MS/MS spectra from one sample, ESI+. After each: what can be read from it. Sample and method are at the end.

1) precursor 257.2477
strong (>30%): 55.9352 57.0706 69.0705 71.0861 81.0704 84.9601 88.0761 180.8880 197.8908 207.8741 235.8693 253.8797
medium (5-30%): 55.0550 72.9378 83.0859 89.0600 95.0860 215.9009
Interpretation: Ion formula C16H33O2+; adduct and structure open. Elutes at 0.2 min.

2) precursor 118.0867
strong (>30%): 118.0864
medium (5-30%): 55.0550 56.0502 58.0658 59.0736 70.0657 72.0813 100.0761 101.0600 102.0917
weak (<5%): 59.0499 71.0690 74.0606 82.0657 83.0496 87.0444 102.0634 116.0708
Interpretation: Ion formula C5H12NO2+; adduct and structure open. May be an in-source fragment. (p = 1.00). Elutes at 0.2 min.
Peaks:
m/z 55.0550 C4H7+
m/z 59.0499 C3H7O+
m/z 83.0496 C5H7O+
m/z 87.0444 C4H7O2+
m/z 101.0600 C5H9O2+
m/z 118.0864 C5H12NO2+ (precursor)

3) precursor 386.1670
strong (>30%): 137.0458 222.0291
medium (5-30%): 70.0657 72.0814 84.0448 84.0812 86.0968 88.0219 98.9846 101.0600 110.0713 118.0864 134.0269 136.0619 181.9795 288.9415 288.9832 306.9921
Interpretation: Small ions: 118.0864 C5H12NO2+, 110.0713 C5H8N3+, 101.0600 C5H9O2+, 86.0968 C5H12N+, 84.0812 C5H10N+, 84.0448 C4H6NO+, 72.0814 C4H10N+, 70.0657 C4H8N+. Commonly read as 84.0812 (lysine or pipecolate immonium), 70.0657 (proline immonium), though other structures fit. Formula: undetermined. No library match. Elutes at 0.4 min.

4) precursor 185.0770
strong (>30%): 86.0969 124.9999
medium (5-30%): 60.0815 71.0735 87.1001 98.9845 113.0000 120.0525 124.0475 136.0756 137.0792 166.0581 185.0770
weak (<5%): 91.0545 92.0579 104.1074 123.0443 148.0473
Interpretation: Phosphocholine, C[N+](C)(C)CCOP(=O)([O-])O; C5H15NO4P, [M]+. No standard was run. Likely class: Organonitrogen compounds. The selected precursor is its M+1 isotope peak. (p = 0.90). Elutes at 0.4 min.

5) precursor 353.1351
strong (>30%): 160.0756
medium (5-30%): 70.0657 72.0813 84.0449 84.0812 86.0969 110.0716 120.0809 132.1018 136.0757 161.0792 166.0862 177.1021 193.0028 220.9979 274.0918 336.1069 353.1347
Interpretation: Neutral losses: C6H8O6 to 177.1021. Small ions: 120.0809 C8H10N+, 110.0716 C5H8N3+, 86.0969 C5H12N+, 84.0812 C5H10N+, 84.0449 C4H6NO+, 72.0813 C4H10N+, 70.0657 C4H8N+. Commonly read as 120.0809 (phenylalanine immonium), 86.0969 (leucine or isoleucine immonium), 84.0812 (lysine or pipecolate immonium), though other structures fit. Formula: undetermined. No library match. Elutes at 0.5 min.

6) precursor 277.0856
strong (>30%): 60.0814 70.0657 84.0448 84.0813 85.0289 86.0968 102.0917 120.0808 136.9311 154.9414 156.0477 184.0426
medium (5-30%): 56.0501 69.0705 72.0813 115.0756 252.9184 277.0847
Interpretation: Ranked ion formulas (unconfirmed): C10H17N2O5S+ (80% of fragment height). If right, neutral C10H16N2O5S, [M+H]+. Assuming C10H17N2O5S+: fragments: 184.0426 C8H10NO2S+, 156.0477 C7H10NOS+, 120.0808 C8H10N+, 115.0756 C6H11O2+, 102.0917 C5H12NO+, 86.0968 C5H12N+, 85.0289 C4H5O2+, 84.0813 C5H10N+, 84.0448 C4H6NO+, 72.0813 C4H10N+, 70.0657 C4H8N+, 69.0705 C5H9+, 60.0814 C3H10N+, 56.0501 C3H6N+. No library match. Elutes at 0.6 min.

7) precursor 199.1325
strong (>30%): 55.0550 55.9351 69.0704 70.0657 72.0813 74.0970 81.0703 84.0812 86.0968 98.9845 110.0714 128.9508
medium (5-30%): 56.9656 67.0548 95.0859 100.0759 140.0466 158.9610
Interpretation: Small ions: 95.0859 C7H11+, 81.0703 C6H9+, 74.0970 C4H12N+, 69.0704 C5H9+, 67.0548 C5H7+, 55.0550 C4H7+. Formula: undetermined. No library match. Elutes at 0.6 min.

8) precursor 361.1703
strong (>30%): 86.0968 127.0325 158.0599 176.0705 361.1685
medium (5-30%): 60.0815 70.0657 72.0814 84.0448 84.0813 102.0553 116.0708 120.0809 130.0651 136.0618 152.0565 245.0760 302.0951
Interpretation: Small ions: 130.0651 C9H8N+, 120.0809 C8H10N+, 116.0708 C5H10NO2+, 102.0553 C4H8NO2+, 86.0968 C5H12N+, 84.0813 C5H10N+, 84.0448 C4H6NO+, 72.0814 C4H10N+, 70.0657 C4H8N+, 60.0815 C3H10N+. Commonly read as 130.0651 (indole methylene), 86.0968 (leucine or isoleucine immonium), 84.0813 (lysine or pipecolate immonium), though other structures fit. Formula: undetermined. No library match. Elutes at 0.6 min.

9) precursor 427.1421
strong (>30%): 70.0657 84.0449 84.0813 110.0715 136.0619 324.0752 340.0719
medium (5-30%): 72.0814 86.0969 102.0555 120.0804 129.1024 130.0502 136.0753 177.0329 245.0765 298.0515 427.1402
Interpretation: Small ions: 130.0502 C5H8NO3+, 120.0804 C8H10N+, 110.0715 C5H8N3+, 102.0555 C4H8NO2+, 86.0969 C5H12N+, 84.0813 C5H10N+, 84.0449 C4H6NO+, 72.0814 C4H10N+, 70.0657 C4H8N+. Commonly read as 120.0804 (phenylalanine immonium), 110.0715 (histidine immonium), 86.0969 (leucine or isoleucine immonium), though other structures fit. Formula: undetermined. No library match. Elutes at 0.9 min.

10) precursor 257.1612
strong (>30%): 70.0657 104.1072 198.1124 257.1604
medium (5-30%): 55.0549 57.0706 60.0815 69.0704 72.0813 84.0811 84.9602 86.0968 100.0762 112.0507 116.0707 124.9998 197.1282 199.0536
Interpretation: Small ions: 116.0707 C5H10NO2+, 112.0507 C4H6N3O+, 104.1072 C5H14NO+, 100.0762 C5H10NO+, 86.0968 C5H12N+, 84.0811 C5H10N+, 72.0813 C4H10N+, 70.0657 C4H8N+, 69.0704 C5H9+, 60.0815 C3H10N+, 57.0706 C4H9+, 55.0549 C4H7+. Commonly read as 104.1072 (choline), 84.0811 (lysine or pipecolate immonium), 70.0657 (proline immonium), though other structures fit. Ranked ion formulas (unconfirmed): C11H21N4O3+ (82% of fragment height). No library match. Elutes at 1.2 min.

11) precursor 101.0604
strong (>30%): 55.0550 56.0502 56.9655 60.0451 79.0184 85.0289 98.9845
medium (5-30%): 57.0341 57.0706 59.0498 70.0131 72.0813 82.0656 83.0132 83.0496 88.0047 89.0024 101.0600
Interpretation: Neutral losses: H2O to 83.0496, C2H2O to 59.0498, CH2O2 to 55.0550. Small ions: 85.0289 C4H5O2+, 83.0496 C5H7O+, 60.0451 C2H6NO+, 59.0498 C3H7O+, 57.0706 C4H9+, 57.0341 C3H5O+, 56.0502 C3H6N+, 55.0550 C4H7+. Formula: undetermined. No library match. Elutes at 1.4 min.

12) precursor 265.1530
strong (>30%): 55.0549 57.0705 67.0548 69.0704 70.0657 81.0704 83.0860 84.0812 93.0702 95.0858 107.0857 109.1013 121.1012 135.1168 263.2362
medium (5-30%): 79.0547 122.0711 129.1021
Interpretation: Small ions: 135.1168 C10H15+, 121.1012 C9H13+, 109.1013 C8H13+, 107.0857 C8H11+, 95.0858 C7H11+, 93.0702 C7H9+, 84.0812 C5H10N+, 83.0860 C6H11+, 81.0704 C6H9+, 79.0547 C6H7+, 70.0657 C4H8N+, 69.0704 C5H9+, 67.0548 C5H7+, 57.0705 C4H9+, 55.0549 C4H7+. Commonly read as 84.0812 (lysine or pipecolate immonium), 70.0657 (proline immonium), though other structures fit. Formula: undetermined. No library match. Elutes at 1.7 min.

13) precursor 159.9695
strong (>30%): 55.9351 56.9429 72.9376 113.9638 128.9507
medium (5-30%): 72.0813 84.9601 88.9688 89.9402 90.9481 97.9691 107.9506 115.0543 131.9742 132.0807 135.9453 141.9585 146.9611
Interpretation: Likely inorganic or metal-containing ion. (p = 0.80). Elutes at 1.8 min.

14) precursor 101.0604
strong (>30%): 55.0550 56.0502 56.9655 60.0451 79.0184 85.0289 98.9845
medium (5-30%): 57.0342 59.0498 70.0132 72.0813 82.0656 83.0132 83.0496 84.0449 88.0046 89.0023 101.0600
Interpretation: Neutral losses: H2O to 83.0496, C2H2O to 59.0498, CH2O2 to 55.0550. Small ions: 85.0289 C4H5O2+, 83.0496 C5H7O+, 60.0451 C2H6NO+, 59.0498 C3H7O+, 57.0342 C3H5O+, 56.0502 C3H6N+, 55.0550 C4H7+. Formula: undetermined. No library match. Elutes at 1.8 min.

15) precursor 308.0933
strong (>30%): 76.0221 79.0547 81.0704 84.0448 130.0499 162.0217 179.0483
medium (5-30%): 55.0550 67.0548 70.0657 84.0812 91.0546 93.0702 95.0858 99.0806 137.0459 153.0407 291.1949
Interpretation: Ion formula C18H14NO4+; adduct and structure open. May be an in-source fragment. Elutes at 2.4 min.

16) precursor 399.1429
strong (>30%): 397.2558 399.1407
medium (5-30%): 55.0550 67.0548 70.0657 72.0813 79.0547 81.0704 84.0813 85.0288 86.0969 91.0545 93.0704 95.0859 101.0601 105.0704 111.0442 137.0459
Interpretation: Small ions: 111.0442 C6H7O2+, 105.0704 C8H9+, 101.0601 C5H9O2+, 95.0859 C7H11+, 93.0704 C7H9+, 91.0545 C7H7+, 86.0969 C5H12N+, 85.0288 C4H5O2+, 84.0813 C5H10N+, 81.0704 C6H9+, 79.0547 C6H7+, 72.0813 C4H10N+, 70.0657 C4H8N+, 67.0548 C5H7+, 55.0550 C4H7+. Commonly read as 70.0657 (proline immonium), though other structures fit. Formula: undetermined. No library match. Elutes at 2.5 min.

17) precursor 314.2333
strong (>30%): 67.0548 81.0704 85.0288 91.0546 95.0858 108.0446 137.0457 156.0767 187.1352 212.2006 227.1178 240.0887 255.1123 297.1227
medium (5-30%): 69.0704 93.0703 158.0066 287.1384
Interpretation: Tentative composition C17H32NO4+. (p = 0.77). Elutes at 2.6 min.
Peaks:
m/z 67.0548 C5H7+
m/z 69.0704 C5H9+
m/z 81.0704 C6H9+
m/z 85.0288 C4H5O2+
m/z 91.0546 C7H7+
m/z 93.0703 C7H9+
m/z 95.0858 C7H11+
m/z 108.0446 C6H6NO+
m/z 212.2006 C13H26NO+

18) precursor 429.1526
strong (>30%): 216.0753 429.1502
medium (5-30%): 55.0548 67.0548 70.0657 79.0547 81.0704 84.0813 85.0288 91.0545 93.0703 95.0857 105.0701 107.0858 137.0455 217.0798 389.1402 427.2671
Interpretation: Small ions: 107.0858 C8H11+, 105.0701 C8H9+, 95.0857 C7H11+, 93.0703 C7H9+, 91.0545 C7H7+, 85.0288 C4H5O2+, 84.0813 C5H10N+, 81.0704 C6H9+, 79.0547 C6H7+, 70.0657 C4H8N+, 67.0548 C5H7+, 55.0548 C4H7+. Commonly read as 84.0813 (lysine or pipecolate immonium), 70.0657 (proline immonium), though other structures fit. Formula: undetermined. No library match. Elutes at 2.6 min.

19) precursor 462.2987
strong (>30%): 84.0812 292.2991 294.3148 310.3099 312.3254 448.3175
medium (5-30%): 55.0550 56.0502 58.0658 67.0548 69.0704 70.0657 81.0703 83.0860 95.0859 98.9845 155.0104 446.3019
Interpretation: A weak lead: LPE 18:1, C23H46NO7P, [M+H-H2O]+. (p = 0.54). Elutes at 3.2 min.
Peaks:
m/z 55.0550 C4H7+
m/z 56.0502 C3H6N+
m/z 58.0658 C3H8N+
m/z 67.0548 C5H7+
m/z 69.0704 C5H9+
m/z 70.0657 C4H8N+
m/z 81.0703 C6H9+
m/z 83.0860 C6H11+
m/z 84.0812 C5H10N+
m/z 95.0859 C7H11+
m/z 98.9845 H4O4P+
m/z 155.0104 C3H8O5P+
m/z 294.3148 C20H40N+
m/z 310.3099 C20H40NO+
m/z 312.3254 C20H42NO+

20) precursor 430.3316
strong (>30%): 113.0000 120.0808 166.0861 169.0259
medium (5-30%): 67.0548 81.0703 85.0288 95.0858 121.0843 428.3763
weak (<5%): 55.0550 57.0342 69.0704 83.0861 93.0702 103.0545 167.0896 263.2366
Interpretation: A weak lead: FA 18:1 amide of phenylalanine, C27H43NO3, [M+H]+. (p = 0.52). Elutes at 3.4 min.
Peaks:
m/z 67.0548 C5H7+
m/z 69.0704 C5H9+
m/z 81.0703 C6H9+
m/z 85.0288 C4H5O2+
m/z 93.0702 C7H9+
m/z 95.0858 C7H11+
m/z 103.0545 C8H7+
m/z 120.0808 C8H10N+
m/z 166.0861 C9H12NO2+

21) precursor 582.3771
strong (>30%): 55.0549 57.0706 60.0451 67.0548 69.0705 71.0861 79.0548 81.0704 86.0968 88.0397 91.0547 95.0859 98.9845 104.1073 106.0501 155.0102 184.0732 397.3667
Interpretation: A weak lead: LPS 22:0, C28H56NO9P, [M+H]+. (p = 0.59). Elutes at 3.8 min.
Peaks:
m/z 55.0549 C4H7+
m/z 57.0706 C4H9+
m/z 60.0451 C2H6NO+
m/z 67.0548 C5H7+
m/z 69.0705 C5H9+
m/z 71.0861 C5H11+
m/z 79.0548 C6H7+
m/z 81.0704 C6H9+
m/z 86.0968 C5H12N+
m/z 88.0397 C3H6NO2+
m/z 91.0547 C7H7+
m/z 95.0859 C7H11+
m/z 98.9845 H4O4P+
m/z 104.1073 C5H14NO+
m/z 106.0501 C3H8NO3+
m/z 155.0102 C3H8O5P+
m/z 184.0732 C5H15NO4P+
m/z 397.3667 C25H49O3+

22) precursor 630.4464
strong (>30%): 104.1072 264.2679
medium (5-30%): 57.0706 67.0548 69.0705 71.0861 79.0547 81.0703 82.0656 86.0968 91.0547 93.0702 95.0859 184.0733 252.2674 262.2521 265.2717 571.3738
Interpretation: A weak lead: LPC 24:0, C32H66NO7P, [M+Na]+. (p = 0.67). Elutes at 3.8 min.
Peaks:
m/z 57.0706 C4H9+
m/z 67.0548 C5H7+
m/z 69.0705 C5H9+
m/z 71.0861 C5H11+
m/z 79.0547 C6H7+
m/z 81.0703 C6H9+
m/z 82.0656 C5H8N+
m/z 86.0968 C5H12N+
m/z 91.0547 C7H7+
m/z 93.0702 C7H9+
m/z 95.0859 C7H11+
m/z 104.1072 C5H14NO+
m/z 262.2521 C16H33NNa+
m/z 571.3738 C29H57NaO7P+

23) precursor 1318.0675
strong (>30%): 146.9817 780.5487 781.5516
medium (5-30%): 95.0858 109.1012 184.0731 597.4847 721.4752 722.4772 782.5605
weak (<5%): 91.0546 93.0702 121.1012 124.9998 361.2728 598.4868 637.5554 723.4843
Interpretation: Small ions: 109.1012 C8H13+, 95.0858 C7H11+. Formula: undetermined. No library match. Elutes at 4.2 min.

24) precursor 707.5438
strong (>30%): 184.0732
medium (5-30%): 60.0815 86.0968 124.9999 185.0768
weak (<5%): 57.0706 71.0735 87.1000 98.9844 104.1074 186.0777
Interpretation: Small ions: 86.0968 C5H12N+, 60.0815 C3H10N+. Formula: undetermined. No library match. Elutes at 4.6 min.

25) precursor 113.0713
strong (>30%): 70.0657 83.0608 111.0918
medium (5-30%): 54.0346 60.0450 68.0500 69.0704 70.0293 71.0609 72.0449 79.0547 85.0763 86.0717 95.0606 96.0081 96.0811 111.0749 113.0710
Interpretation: C5H9N2O+; most likely C5H8N2O as [M+H]+. No structure assigned. (p = 0.85). Elutes at 5.3 min.
Peaks:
m/z 54.0346 C3H4N+
m/z 60.0450 C2H6NO+
m/z 68.0500 C4H6N+
m/z 70.0293 C3H4NO+
m/z 70.0657 C4H8N+
m/z 71.0609 C3H7N2+
m/z 72.0449 C3H6NO+
m/z 83.0608 C4H7N2+
m/z 85.0763 C4H9N2+
m/z 95.0606 C5H7N2+
m/z 113.0710 C5H9N2O+ (precursor)

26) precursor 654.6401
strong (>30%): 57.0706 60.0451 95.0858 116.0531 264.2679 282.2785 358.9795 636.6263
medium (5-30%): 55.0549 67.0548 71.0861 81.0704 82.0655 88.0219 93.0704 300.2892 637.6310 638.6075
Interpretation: A weak lead: Cer 41:0;O3, C41H83NO4, [M+H]+. (p = 0.56). Elutes at 5.3 min.
Peaks:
m/z 55.0549 C4H7+
m/z 57.0706 C4H9+
m/z 60.0451 C2H6NO+
m/z 67.0548 C5H7+
m/z 71.0861 C5H11+
m/z 81.0704 C6H9+
m/z 82.0655 C5H8N+
m/z 93.0704 C7H9+
m/z 95.0858 C7H11+
m/z 282.2785 C18H36NO+
m/z 300.2892 C18H38NO2+
m/z 638.6075 C40H80NO4+

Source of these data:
Species: Mus musculus
MS platform: Q Exactive Plus
Treatment: benznidazole
Health: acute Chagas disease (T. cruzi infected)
Material: large intestine tissue
Time: 10 days of treatment
Intestine segment position: C
Data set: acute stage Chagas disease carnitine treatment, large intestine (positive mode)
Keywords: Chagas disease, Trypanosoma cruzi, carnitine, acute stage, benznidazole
